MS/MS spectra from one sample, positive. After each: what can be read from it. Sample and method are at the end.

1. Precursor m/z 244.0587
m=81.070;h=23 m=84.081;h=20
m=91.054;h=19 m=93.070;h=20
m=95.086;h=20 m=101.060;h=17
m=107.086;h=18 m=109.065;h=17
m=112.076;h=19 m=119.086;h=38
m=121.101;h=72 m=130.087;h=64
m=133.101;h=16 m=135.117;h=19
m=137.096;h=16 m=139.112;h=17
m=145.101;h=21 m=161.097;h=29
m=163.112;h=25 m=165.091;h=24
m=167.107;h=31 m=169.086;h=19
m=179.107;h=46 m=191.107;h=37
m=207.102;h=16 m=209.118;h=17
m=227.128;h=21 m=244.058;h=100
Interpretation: Composition C11H11NNaO4+; not identified further. Another ion of the same compound would help confirm this. Some main peaks are unassigned, so the spectrum may be mixed. tR 2.6 min.

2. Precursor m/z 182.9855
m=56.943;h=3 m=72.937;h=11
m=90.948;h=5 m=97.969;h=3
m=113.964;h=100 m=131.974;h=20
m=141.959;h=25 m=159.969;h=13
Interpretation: Reads as inorganic or metal-containing ion. Estimated probability 0.80. tR 2.5 min.

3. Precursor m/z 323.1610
m=124.076;h=19 [C7H10NO+] m=136.076;h=8 [C8H10NO+]
m=164.071;h=100 [C9H10NO2+] m=165.074;h=9
m=182.081;h=80 [C9H12NO3+] m=183.085;h=7
Interpretation: Ion formula probably C16H23N2O5+. Estimated probability 0.51. tR 2.6 min.

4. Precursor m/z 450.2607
m=69.070;h=5 [C5H9+] m=70.066;h=8 [C4H8N+]
m=72.081;h=5 [C4H10N+] m=81.070;h=7 [C6H9+]
m=84.081;h=9 [C5H10N+] m=86.097;h=15 [C5H12N+]
m=95.049;h=4 [C6H7O+] m=105.070;h=4 [C8H9+]
m=107.086;h=4 m=109.102;h=7 [C8H13+]
m=116.071;h=4 m=120.081;h=5 [C8H10N+]
m=123.081;h=3 m=126.092;h=45 [C7H12NO+]
m=127.087;h=3 m=133.102;h=4
m=144.102;h=7 [C7H14NO2+] m=149.097;h=4
m=151.076;h=5 [C9H11O2+] m=161.060;h=5 [C10H9O2+]
m=162.055;h=3 m=180.103;h=6 [C10H14NO2+]
m=205.087;h=8 [C12H13O3+] m=239.176;h=100 [C13H23N2O2+]
m=240.179;h=14 m=267.171;h=23 [C14H23N2O3+]
m=268.174;h=3 m=432.251;h=3
Interpretation: Ion formula probably C23H36N3O6+. Estimated probability 0.70. tR 2.6 min.

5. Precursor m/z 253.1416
m=71.050;h=16 [C4H7O+] m=81.070;h=16 [C6H9+]
m=87.044;h=15 [C4H7O2+] m=105.034;h=19 [C7H5O+]
m=105.070;h=16 [C8H9+] m=107.086;h=22 [C8H11+]
m=109.065;h=16 [C7H9O+] m=111.081;h=14 [C7H11O+]
m=115.075;h=13 [C6H11O2+] m=121.101;h=12
m=123.044;h=13 [C7H7O2+] m=123.081;h=16 [C8H11O+]
m=125.060;h=12 [C7H9O2+] m=125.096;h=15 [C8H13O+]
m=133.101;h=18 [C10H13+] m=136.076;h=16
m=149.060;h=15 m=163.076;h=18
m=164.070;h=13 m=175.111;h=18 [C12H15O+ (loss of H7NaO3)]
m=189.091;h=21 m=190.032;h=19
m=199.075;h=14 m=208.108;h=32
m=217.086;h=35 m=217.123;h=14
m=236.038;h=68 m=253.142;h=100 [precursor]
Interpretation: Ion formula probably C12H22NaO4+. This scan alone may not settle the call. Estimated probability 0.74. tR 2.5 min.

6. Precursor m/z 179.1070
m=55.055;h=22 [C4H7+] m=57.070;h=22 [C4H9+]
m=59.050;h=2 m=73.029;h=2
m=79.054;h=2 m=83.086;h=11 [C6H11+ (loss of C5H4O2)]
m=89.060;h=83 m=91.054;h=18 [C7H7+ (loss of C4H8O2)]
m=101.096;h=25 m=105.034;h=3
m=105.070;h=5 [C8H9+ (loss of C3H6O2)] m=107.070;h=55
m=111.969;h=16 m=117.070;h=6 [C9H9+ (loss of C2H6O2)]
m=119.086;h=100 [C9H11+ (loss of C2H4O2)] m=120.089;h=10
m=133.101;h=32 [C10H13+ (loss of CH2O2)] m=134.105;h=4
m=137.096;h=16 [C9H13O+ (loss of C2H2O)] m=139.963;h=4
m=161.096;h=16 [C11H13O+ (loss of H2O)] m=163.133;h=35
m=179.107;h=22 [precursor]
Interpretation: Likely formula C11H14O2 ([M+H]+, ion C11H15O2+). Estimated probability 0.87. tR 2.5 min.

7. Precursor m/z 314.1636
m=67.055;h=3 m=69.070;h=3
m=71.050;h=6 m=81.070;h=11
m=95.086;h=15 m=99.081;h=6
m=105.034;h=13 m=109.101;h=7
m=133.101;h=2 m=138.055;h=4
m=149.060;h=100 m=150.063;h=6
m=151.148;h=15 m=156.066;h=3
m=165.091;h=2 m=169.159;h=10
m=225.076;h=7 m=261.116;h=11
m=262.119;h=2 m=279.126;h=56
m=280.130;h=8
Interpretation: Losses from the precursor: H2O + NH3 to 279.126. By mass alone: 169.159 C11H21O+, 151.148 C11H19+, 109.101 C8H13+, 99.081 C6H11O+, 95.086 C7H11+, 81.070 C6H9+, 71.050 C4H7O+. No confident formula. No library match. tR 2.6 min.

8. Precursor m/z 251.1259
m=81.070;h=7 [C6H9+] m=87.044;h=3 [C4H7O2+]
m=93.070;h=4 [C7H9+] m=95.086;h=8 [C7H11+]
m=99.080;h=3 [C6H11O+] m=105.070;h=4 [C8H9+]
m=107.086;h=5 [C8H11+] m=109.065;h=3 [C7H9O+]
m=119.086;h=3 [C9H11+] m=131.086;h=3 [C10H11+]
m=133.102;h=4 [C10H13+] m=135.081;h=3 [C9H11O+]
m=135.117;h=3 [C10H15+] m=147.117;h=4 [C11H15+]
m=149.096;h=3 [C10H13O+] m=163.112;h=3 [C11H15O+ (loss of CH5NaO3)]
m=171.117;h=2 m=173.133;h=3
m=175.112;h=3 [C12H15O+ (loss of H5NaO3)] m=188.071;h=5
m=189.127;h=3 m=191.107;h=3 [C12H15O2+ (loss of H5NaO2)]
m=191.143;h=3 m=193.122;h=5 [C12H17O2+ (loss of H3NaO2)]
m=205.159;h=3 m=216.066;h=4
m=233.154;h=6 m=251.126;h=100 [precursor]
Interpretation: Likely formula C12H20O4 ([M+Na]+, ion C12H20NaO4+). Estimated probability 0.89. tR 2.5 min.

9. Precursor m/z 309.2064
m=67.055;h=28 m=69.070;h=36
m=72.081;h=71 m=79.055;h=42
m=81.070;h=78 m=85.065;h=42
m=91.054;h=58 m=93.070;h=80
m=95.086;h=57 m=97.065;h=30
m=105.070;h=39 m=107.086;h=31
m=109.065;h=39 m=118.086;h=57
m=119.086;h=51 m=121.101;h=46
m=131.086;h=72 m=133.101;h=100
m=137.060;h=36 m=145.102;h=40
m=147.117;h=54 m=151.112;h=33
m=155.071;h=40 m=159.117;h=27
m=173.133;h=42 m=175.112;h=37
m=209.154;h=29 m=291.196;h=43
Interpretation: Losses from the precursor: H2O to 291.196. By mass alone: 173.133 C13H17+, 159.117 C12H15+, 155.071 C8H11O3+, 151.112 C10H15O+, 147.117 C11H15+, 145.102 C11H13+, 137.060 C8H9O2+, 133.101 C10H13+, 131.086 C10H11+, 119.086 C9H11+, 118.086 C5H12NO2+, 109.065 C7H9O+, 107.086 C8H11+, 105.070 C8H9+, 97.065 C6H9O+, 95.086 C7H11+, 93.070 C7H9+, 91.054 C7H7+, 85.065 C5H9O+, 81.070 C6H9+, 79.055 C6H7+, 72.081 C4H10N+, 69.070 C5H9+, 67.055 C5H7+. Possible markers: 91.054 (benzyl or tropylium). No confident formula. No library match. tR 2.6 min.

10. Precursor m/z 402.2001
m=70.066;h=28 [C4H8N+] m=71.050;h=15 [C4H7O+]
m=72.081;h=39 [C4H10N+] m=81.070;h=16 [C6H9+]
m=84.081;h=23 [C5H10N+] m=86.097;h=31 [C5H12N+]
m=95.086;h=15 [C7H11+] m=101.060;h=18 [C5H9O2+]
m=107.049;h=93 [C7H7O+] m=116.071;h=36 [C5H10NO2+]
m=126.092;h=27 [C7H12NO+] m=133.101;h=17 [C10H13+]
m=134.097;h=61 [C9H12N+] m=161.108;h=22 [C10H13N2+]
m=166.087;h=100 [C9H12NO2+] m=167.090;h=18
m=188.069;h=48 [C9H11NNaO2+] m=196.097;h=55 [C10H14NO3+]
m=206.118;h=95 [C12H16NO2+] m=211.106;h=24 [C8H16N2NaO3+]
m=219.150;h=22 [C13H19N2O+] m=255.132;h=37 [C10H20N2NaO4+]
m=259.112;h=16 m=331.228;h=17
m=358.175;h=39 [C17H25N3NaO4+ (loss of C2H4O)] m=366.218;h=25
m=384.229;h=24 m=402.200;h=98 [precursor]
Interpretation: Likely formula C19H29N3O5 ([M+Na]+, ion C19H29N3NaO5+). This scan alone may not settle the call. Estimated probability 0.91. tR 2.6 min.
Chance of each structure for C19H29N3O5 [M+Na]+: 10% Thr-Ile-Phe, CCC(C)C(NC(=O)C(N)C(C)O)C(=O)NC(Cc1ccccc1)C(=O)O; 90% something else

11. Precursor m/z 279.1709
m=57.070;h=2 m=59.050;h=4
m=67.055;h=2 m=81.070;h=3
m=86.097;h=45 [C5H12N+] m=91.892;h=2
m=93.070;h=3 m=97.065;h=5 [C6H9O+]
m=101.060;h=3 m=103.075;h=2
m=115.075;h=6 [C6H11O2+] m=120.081;h=19 [C8H10N+]
m=121.065;h=2 m=121.084;h=3
m=137.060;h=3 m=149.024;h=11 [C8H5O3+]
m=162.055;h=100 [C9H8NO2+] m=163.039;h=3
m=163.059;h=5 m=166.087;h=6 [C9H12NO2+]
m=190.050;h=21 m=207.113;h=3
m=233.165;h=2 m=234.076;h=3
m=253.039;h=4 m=262.123;h=2
m=271.049;h=3 m=279.171;h=4 [precursor]
Interpretation: [M+H]+ of C15H22N2O3; a weak lead is H-Leu-Phe-OH, CC(C)CC(N)C(=O)NC(Cc1ccccc1)C(=O)O or something close to it. Likely class: Carboxylic acids and derivatives. Estimated probability 0.59. tR 2.5 min.
Chance of each structure for C15H22N2O3 [M+H]+: 18% H-Leu-Phe-OH, CC(C)CC(N)C(=O)NC(Cc1ccccc1)C(=O)O; 82% something else

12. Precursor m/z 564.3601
m=60.033;h=6 m=70.066;h=14
m=72.081;h=11 m=73.065;h=5 [C4H9O+]
m=84.081;h=10 m=86.097;h=12
m=87.044;h=16 [C4H7O2+] m=89.060;h=100 [C4H9O2+]
m=90.063;h=8 m=91.891;h=10
m=101.942;h=6 m=116.071;h=22
m=126.022;h=12 m=133.086;h=54 [C6H13O3+]
m=143.081;h=7 m=147.045;h=6 [C9H7O2+]
m=149.060;h=15 [C9H9O2+] m=177.113;h=6 [C8H17O4+]
m=180.103;h=6 [C10H14NO2+] m=206.118;h=18 [C12H16NO2+]
m=235.108;h=5 m=251.180;h=14 [C19H23+]
m=253.196;h=7 [C19H25+] m=257.090;h=14 [C11H15NO6+•]
m=263.737;h=5 m=294.927;h=6
m=340.950;h=6 m=451.492;h=5
Interpretation: Ion formula probably C24H54NO13+. Likely class: Organooxygen compounds. Estimated probability 0.80. tR 2.6 min.

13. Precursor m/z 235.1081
m=91.054;h=1 m=97.065;h=1
m=107.086;h=2 m=121.101;h=1
m=124.076;h=7 [C7H10NO+] m=125.096;h=1
m=147.092;h=9 [C9H11N2+ (loss of C3H4O3)] m=161.108;h=3 [C10H13N2+ (loss of C2H2O3)]
m=173.071;h=2 m=173.081;h=2
m=175.040;h=1 m=189.102;h=10 [C11H13N2O+ (loss of CH2O2)]
m=191.082;h=45 [C10H11N2O2+ (loss of C2H4O)] m=192.085;h=3
m=207.113;h=2 m=217.098;h=66 [C12H13N2O2+ (loss of H2O)]
m=217.122;h=2 m=218.101;h=7
m=235.108;h=100 [precursor]
Interpretation: [M+H]+ of C12H14N2O3; best candidate, uncertain: 4-(2-hydroxyethyl)-6,7-dimethyl-1H-quinoxaline-2,3-dione, Cc1cc2[nH]c(=O)c(=O)n(CCO)c2cc1C. Estimated probability 0.54. tR 2.6 min.
Chance of each structure for C12H14N2O3 [M+H]+: 54% 4-(2-hydroxyethyl)-6,7-dimethyl-1H-quinoxaline-2,3-dione, Cc1cc2[nH]c(=O)c(=O)n(CCO)c2cc1C; 46% something else

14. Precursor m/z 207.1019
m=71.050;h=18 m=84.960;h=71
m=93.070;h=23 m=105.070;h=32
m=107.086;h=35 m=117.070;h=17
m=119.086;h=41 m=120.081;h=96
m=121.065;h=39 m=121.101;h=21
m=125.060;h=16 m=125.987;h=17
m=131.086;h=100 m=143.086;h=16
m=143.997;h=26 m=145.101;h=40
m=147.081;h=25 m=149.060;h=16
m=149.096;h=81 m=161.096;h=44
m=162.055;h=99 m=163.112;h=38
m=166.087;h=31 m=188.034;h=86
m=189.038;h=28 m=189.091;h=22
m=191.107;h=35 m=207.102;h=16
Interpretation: Losses from the precursor: H2O to 189.091, CO2 to 163.112, CH2O2 to 161.096, C2H4O2 to 147.081. By mass alone: 166.087 C9H12NO2+, 163.112 C11H15O+, 149.096 C10H13O+, 145.101 C11H13+, 143.086 C11H11+, 131.086 C10H11+, 125.060 C7H9O2+, 121.065 C8H9O+, 119.086 C9H11+, 117.070 C9H9+, 107.086 C8H11+, 105.070 C8H9+, 93.070 C7H9+, 71.050 C4H7O+. No confident formula. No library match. tR 2.6 min.

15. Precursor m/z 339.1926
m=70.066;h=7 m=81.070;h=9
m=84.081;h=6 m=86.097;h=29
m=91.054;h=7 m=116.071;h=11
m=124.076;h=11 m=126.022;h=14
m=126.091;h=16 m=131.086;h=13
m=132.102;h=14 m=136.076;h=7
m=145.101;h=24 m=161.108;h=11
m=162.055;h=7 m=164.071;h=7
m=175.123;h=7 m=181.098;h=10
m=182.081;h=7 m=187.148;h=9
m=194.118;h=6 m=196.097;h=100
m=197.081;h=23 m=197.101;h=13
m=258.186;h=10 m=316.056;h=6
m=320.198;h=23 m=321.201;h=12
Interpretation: By mass alone: 161.108 C10H13N2+, 145.101 C11H13+, 136.076 C8H10NO+, 132.102 C6H14NO2+, 131.086 C10H11+, 126.091 C7H12NO+, 124.076 C7H10NO+, 116.071 C5H10NO2+, 91.054 C7H7+, 86.097 C5H12N+, 84.081 C5H10N+, 81.070 C6H9+, 70.066 C4H8N+. Possible markers: 86.097 (leucine or isoleucine immonium). Formula candidates: C17H27N2O5+, score 0.09. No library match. tR 2.5 min.

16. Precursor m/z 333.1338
m=86.097;h=2 m=105.034;h=7 [C7H5O+]
m=123.044;h=8 [C7H7O2+] m=145.065;h=4
m=149.060;h=100 [C9H9O2+] m=150.063;h=18
m=173.129;h=4 m=187.076;h=6 [C12H11O2+]
m=205.086;h=3 m=279.102;h=8 [C18H15O3+ (loss of 3 H2O)]
m=297.112;h=13 [C18H17O4+ (loss of 2 H2O)] m=298.116;h=2
Interpretation: Ion formula probably C18H21O6+. Estimated probability 0.82. tR 2.5 min.

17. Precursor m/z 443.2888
m=69.070;h=5 [C5H9+] m=70.066;h=18 [C4H8N+]
m=72.081;h=29 [C4H10N+] m=81.070;h=5 [C6H9+]
m=84.081;h=10 [C5H10N+] m=86.060;h=5 [C4H8NO+]
m=86.097;h=67 [C5H12N+] m=91.892;h=5
m=95.049;h=5 [C6H7O+] m=101.071;h=7 [C4H9N2O+]
m=107.049;h=21 [C7H7O+] m=109.065;h=5 [C7H9O+]
m=116.071;h=40 [C5H10NO2+] m=121.065;h=10 [C8H9O+]
m=126.022;h=4 m=137.060;h=7 [C8H9O2+]
m=142.123;h=4 [C8H16NO+] m=149.060;h=12 [C9H9O2+]
m=177.055;h=20 [C10H9O3+] m=187.144;h=97 [C9H19N2O2+]
m=188.148;h=8 m=206.118;h=100 [C12H16NO2+]
m=207.121;h=23 m=215.139;h=60 [C10H19N2O3+]
m=220.134;h=13 [C13H18NO2+] m=229.155;h=22 [C11H21N2O3+]
m=267.172;h=7 [C14H23N2O3+] m=328.224;h=9 [C16H30N3O4+]
Interpretation: Likely formula C21H38N4O6 ([M+H]+, ion C21H39N4O6+). Estimated probability 0.79. tR 2.6 min.

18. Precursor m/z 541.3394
m=72.081;h=3 m=99.092;h=2
m=100.076;h=100 [C5H10NO+] m=101.079;h=4
m=107.049;h=5 [C7H7O+] m=112.112;h=5 [C7H14N+]
m=149.060;h=3 m=171.149;h=26 [C9H19N2O+]
m=172.153;h=3 m=205.134;h=6 [C12H17N2O+]
m=206.118;h=38 [C12H16NO2+] m=207.121;h=4
m=220.134;h=3 m=277.192;h=9 [C16H25N2O2+]
m=541.339;h=15 [precursor]
Interpretation: Ion formula probably C30H45N4O5+. Likely class: Phenols. Estimated probability 0.84. tR 2.6 min.

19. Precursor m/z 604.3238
m=70.065;h=14 [C4H8N+] m=72.081;h=7 [C4H10N+]
m=84.081;h=80 [C5H10N+] m=85.084;h=3
m=86.097;h=10 [C5H12N+] m=107.049;h=12 [C7H7O+]
m=110.097;h=4 m=116.071;h=9 [C5H10NO2+]
m=149.060;h=5 [C9H9O2+] m=150.092;h=30 [C9H12NO+]
m=162.091;h=10 [C10H12NO+] m=180.102;h=15 [C10H14NO2+]
m=187.144;h=4 m=198.113;h=7 [C10H16NO3+]
m=205.134;h=3 m=206.118;h=100 [C12H16NO2+]
m=207.122;h=9 m=216.123;h=5 [C10H18NO4+]
m=220.133;h=16 [C13H18NO2+] m=229.155;h=5 [C11H21N2O3+]
m=263.176;h=15 [C15H23N2O2+] m=275.176;h=7 [C16H23N2O2+]
m=277.191;h=4 m=279.135;h=3
m=288.207;h=4 m=289.191;h=8 [C17H25N2O2+]
m=295.165;h=4 [C15H23N2O4+] m=454.271;h=12 [C26H36N3O4+]
Interpretation: Ion formula probably C31H46N3O9+. Estimated probability 0.59. tR 2.5 min.
Chance of each structure for C31H45N3O9 [M+H]+: 14% O=C(CCc1ccc(O)cc1)NCCCN(CCCCNCC(=O)C(O)C(O)C(O)CO)C(=O)CCc1ccc(O)cc1 (in silico); 86% something else

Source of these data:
Species: Mus musculus
Mass spectrometer: Q Exactive
Preparation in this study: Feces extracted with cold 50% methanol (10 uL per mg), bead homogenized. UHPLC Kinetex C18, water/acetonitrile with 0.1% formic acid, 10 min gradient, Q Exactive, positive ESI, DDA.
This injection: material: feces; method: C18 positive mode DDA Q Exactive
Data set: Maternal Infant Mouse Antibiotics
Tags: antibiotics, milk
